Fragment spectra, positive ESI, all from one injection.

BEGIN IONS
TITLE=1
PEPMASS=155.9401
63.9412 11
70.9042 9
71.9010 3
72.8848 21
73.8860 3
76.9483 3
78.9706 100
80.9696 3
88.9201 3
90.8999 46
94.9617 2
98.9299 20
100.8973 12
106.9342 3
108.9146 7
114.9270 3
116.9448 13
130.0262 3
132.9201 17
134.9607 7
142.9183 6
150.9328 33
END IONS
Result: Reads as inorganic or metal-containing ion. Confidence 0.80. Retention 1.2 min.

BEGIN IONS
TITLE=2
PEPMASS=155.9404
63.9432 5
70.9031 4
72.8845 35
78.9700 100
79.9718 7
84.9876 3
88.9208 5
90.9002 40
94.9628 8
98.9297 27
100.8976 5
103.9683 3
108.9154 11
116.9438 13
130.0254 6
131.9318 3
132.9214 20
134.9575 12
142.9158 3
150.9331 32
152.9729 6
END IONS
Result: Reads as inorganic or metal-containing ion. Confidence 0.80. Retention 1.3 min.

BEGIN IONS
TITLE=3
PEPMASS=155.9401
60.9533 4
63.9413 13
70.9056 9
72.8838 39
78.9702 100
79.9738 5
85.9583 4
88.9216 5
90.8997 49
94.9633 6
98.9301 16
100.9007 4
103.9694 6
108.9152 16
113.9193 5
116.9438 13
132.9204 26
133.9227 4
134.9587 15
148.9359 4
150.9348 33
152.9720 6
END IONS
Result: Reads as inorganic or metal-containing ion. Confidence 0.80. Retention 1.3 min.

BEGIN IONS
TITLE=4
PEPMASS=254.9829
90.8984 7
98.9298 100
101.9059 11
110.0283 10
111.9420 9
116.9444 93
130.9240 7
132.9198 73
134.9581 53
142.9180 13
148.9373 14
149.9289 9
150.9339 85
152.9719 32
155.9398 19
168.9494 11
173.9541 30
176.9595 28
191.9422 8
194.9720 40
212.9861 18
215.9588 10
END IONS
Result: Reads as inorganic or metal-containing ion. Confidence 0.80. Retention 1.6 min.

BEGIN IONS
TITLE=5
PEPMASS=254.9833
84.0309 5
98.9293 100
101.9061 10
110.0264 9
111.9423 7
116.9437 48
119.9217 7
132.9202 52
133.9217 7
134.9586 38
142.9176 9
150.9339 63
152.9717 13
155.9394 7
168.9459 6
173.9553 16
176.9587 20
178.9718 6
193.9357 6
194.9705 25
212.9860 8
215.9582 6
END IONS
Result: Reads as inorganic or metal-containing ion. Confidence 0.80. Retention 1.7 min.

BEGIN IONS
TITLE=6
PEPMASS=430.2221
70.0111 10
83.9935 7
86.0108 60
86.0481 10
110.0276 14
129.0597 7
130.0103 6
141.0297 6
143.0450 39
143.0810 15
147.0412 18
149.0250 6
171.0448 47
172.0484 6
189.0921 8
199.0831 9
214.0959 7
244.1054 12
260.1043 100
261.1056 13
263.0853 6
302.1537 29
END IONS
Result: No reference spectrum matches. No confident formula. Low-mass fragments fit 143.0810 C6H11N2O2+, 143.0450 C5H7N2O3+. Retention 1.7 min.

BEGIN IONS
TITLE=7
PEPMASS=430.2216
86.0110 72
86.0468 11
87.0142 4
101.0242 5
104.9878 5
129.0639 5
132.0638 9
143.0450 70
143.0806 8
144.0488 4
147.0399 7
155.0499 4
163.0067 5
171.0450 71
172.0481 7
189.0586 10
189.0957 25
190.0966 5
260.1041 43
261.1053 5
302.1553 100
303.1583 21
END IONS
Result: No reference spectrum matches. No confident formula. Low-mass fragments fit 143.0450 C5H7N2O3+, 101.0242 C4H5O3+. Retention 1.8 min.

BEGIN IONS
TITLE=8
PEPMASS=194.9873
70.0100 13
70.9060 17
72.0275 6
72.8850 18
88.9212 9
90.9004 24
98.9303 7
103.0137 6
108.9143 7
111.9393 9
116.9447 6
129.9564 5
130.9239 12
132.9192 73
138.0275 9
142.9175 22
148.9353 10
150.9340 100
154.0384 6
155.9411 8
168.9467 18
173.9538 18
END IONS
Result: Reads as inorganic or metal-containing ion. Confidence 0.80. Retention 1.8 min.

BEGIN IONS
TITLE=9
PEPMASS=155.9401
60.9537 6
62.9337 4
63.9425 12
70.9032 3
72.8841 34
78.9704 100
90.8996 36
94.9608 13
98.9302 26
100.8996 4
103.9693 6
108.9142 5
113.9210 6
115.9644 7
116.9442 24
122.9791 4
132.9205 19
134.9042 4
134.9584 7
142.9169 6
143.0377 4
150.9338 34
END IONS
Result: Reads as inorganic or metal-containing ion. Confidence 0.80. Retention 1.8 min.

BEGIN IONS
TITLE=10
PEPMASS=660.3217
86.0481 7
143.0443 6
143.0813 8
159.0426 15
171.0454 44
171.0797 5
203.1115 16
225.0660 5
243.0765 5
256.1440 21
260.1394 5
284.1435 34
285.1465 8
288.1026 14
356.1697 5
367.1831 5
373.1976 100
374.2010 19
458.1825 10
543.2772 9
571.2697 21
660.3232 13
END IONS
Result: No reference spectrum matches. No confident formula. Low-mass fragments fit 143.0813 C6H11N2O2+, 143.0443 C5H7N2O3+. Retention 1.8 min.

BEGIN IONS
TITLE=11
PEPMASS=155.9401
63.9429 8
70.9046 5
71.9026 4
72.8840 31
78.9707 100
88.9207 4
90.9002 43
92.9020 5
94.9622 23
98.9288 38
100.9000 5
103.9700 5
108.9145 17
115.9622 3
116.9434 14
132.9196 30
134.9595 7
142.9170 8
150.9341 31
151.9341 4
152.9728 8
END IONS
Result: Reads as inorganic or metal-containing ion. Confidence 0.80. Retention 1.9 min.

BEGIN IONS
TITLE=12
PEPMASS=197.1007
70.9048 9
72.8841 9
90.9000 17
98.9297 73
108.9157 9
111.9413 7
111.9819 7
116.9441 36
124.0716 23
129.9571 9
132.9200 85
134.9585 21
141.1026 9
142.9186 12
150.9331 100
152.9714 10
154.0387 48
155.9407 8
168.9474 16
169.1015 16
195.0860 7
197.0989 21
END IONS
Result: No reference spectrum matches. No confident formula. Retention 1.9 min.

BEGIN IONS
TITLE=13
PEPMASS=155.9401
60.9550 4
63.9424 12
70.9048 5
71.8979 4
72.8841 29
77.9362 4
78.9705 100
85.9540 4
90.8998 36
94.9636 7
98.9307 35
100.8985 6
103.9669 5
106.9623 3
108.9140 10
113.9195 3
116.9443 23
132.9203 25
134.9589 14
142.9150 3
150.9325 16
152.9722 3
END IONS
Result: Reads as inorganic or metal-containing ion. Confidence 0.80. Retention 1.9 min.

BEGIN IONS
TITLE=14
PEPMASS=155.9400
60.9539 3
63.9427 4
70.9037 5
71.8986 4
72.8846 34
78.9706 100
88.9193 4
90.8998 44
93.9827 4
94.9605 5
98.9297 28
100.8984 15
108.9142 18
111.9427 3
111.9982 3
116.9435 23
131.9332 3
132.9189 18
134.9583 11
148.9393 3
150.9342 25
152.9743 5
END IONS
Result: Reads as inorganic or metal-containing ion. Confidence 0.80. Retention 1.9 min.

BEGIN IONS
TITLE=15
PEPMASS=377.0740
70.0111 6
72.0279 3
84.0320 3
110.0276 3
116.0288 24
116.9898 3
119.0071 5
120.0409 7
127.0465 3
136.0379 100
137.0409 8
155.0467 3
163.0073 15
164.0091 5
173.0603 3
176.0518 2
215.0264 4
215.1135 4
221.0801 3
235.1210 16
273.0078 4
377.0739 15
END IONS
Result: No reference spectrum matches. Formula candidates: C16H17N4O3S2+ (79% of fragment height). Retention 2.1 min.

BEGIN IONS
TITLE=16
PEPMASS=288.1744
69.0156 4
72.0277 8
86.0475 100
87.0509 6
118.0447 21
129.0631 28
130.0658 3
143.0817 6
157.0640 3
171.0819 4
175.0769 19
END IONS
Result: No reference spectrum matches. Formula candidates: C13H26N3O2S+ (65% of fragment height). Retention 2.3 min.

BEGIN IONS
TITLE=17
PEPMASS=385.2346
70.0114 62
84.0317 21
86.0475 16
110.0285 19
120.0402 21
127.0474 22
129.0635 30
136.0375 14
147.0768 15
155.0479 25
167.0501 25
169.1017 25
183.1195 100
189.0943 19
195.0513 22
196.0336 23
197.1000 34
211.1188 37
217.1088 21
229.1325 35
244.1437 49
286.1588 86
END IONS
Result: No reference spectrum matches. No confident formula. Low-mass fragments fit 169.1017 C13H13+. Retention 2.4 min.

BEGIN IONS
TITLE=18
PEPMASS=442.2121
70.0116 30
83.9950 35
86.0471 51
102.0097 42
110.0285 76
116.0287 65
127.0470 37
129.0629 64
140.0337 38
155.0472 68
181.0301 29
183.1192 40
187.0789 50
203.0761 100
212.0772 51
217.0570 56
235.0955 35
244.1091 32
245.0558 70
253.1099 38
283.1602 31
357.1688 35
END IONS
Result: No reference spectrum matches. No confident formula. Low-mass fragments fit 140.0337 C6H6NO3+. Retention 2.6 min.

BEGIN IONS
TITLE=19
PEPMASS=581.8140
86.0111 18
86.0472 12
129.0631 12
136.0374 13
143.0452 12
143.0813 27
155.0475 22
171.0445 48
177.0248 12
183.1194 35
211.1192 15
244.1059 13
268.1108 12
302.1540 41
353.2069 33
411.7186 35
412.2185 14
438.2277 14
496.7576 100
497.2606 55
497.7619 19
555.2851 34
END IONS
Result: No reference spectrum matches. No confident formula. Low-mass fragments fit 143.0813 C6H11N2O2+, 143.0452 C5H7N2O3+. Retention 2.7 min.

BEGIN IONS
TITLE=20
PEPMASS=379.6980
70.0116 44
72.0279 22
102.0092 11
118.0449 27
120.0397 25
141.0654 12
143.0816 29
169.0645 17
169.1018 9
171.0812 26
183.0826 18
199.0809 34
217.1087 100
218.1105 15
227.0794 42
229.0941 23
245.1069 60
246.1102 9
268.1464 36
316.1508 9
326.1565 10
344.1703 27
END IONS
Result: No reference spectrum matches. No confident formula. Low-mass fragments fit 169.1018 C13H13+, 143.0816 C6H11N2O2+, 141.0654 C6H9N2O2+. Retention 3.1 min.

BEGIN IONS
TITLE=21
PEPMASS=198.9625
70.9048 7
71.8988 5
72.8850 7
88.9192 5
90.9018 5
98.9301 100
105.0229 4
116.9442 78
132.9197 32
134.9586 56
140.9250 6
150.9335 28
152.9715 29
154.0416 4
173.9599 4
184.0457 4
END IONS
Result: Reads as inorganic or metal-containing ion. Confidence 0.80. Retention 4.1 min.

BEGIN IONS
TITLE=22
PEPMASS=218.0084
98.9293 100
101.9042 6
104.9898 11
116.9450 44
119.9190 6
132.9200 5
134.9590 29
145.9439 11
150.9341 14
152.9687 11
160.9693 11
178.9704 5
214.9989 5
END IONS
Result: Reads as inorganic or metal-containing ion. Confidence 0.80. Retention 4.2 min.

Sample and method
Acquired on: impact HD
Preparation in this study: Cultures in diluted BHI, anaerobic, 48 h; extracted with 50% methanol-water; UltiMate 3000 UPLC, Kinetex C18 column (50x2.1 mm, 1.7 um), Maxis Impact Q-TOF, ESI positive mode.
Medium: diluted BHI
Run type: medium control
Treatment: coffee extract
Setting: anaerobic
Extract: 50% methanol-water
Time: 48 h
Project: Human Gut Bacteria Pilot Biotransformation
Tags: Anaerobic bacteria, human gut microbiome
